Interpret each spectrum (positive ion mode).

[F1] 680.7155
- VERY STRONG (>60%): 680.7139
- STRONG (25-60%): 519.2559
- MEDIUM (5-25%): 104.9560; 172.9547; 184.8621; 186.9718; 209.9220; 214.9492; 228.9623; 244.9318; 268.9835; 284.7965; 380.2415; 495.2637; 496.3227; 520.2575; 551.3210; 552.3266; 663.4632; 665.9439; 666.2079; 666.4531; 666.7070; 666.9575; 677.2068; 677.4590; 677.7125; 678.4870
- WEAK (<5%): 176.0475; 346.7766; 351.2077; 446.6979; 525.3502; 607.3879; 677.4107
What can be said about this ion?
Reads as inorganic or metal-containing ion. This scan alone may not settle the call. Estimated probability 0.78. RT 7.2 min.

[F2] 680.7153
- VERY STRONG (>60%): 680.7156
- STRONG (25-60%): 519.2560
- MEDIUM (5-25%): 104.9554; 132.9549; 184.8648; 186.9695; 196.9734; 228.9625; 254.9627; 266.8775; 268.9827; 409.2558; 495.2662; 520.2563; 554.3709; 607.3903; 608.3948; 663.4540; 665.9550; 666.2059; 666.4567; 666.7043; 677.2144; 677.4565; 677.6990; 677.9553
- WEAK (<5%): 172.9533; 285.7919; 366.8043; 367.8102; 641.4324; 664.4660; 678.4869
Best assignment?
Reads as inorganic or metal-containing ion. This scan alone may not settle the call. Estimated probability 0.78. RT 7.3 min.

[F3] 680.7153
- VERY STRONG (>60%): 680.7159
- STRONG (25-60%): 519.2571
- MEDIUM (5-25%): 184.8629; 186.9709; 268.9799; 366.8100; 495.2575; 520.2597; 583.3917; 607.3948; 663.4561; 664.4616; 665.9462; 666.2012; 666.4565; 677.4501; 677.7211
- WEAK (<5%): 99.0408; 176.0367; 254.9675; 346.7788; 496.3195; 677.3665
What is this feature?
Reads as inorganic or metal-containing ion. This scan alone may not settle the call. Estimated probability 0.78. RT 7.3 min.

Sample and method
Instrument: impact HD
This injection: run type: pooled QC
Title: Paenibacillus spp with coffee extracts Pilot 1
Keywords: Paenibacillus, Coffee
